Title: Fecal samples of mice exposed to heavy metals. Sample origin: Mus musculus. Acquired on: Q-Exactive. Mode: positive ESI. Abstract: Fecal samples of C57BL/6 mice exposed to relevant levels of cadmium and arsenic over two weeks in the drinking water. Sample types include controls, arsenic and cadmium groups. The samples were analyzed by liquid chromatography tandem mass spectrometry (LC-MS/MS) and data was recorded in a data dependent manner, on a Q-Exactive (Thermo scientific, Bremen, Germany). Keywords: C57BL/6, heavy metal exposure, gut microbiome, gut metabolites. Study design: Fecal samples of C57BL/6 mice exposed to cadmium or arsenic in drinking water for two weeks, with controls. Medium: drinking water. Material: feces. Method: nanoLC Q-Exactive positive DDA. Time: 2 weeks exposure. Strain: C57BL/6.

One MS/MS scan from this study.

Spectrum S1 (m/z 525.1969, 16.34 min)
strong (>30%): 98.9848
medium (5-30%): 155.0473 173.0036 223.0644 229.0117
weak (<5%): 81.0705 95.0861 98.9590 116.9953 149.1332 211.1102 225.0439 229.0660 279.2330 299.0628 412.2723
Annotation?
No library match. Formula candidates: C19H34N4O11P+ (score 0.12, explains 90%).
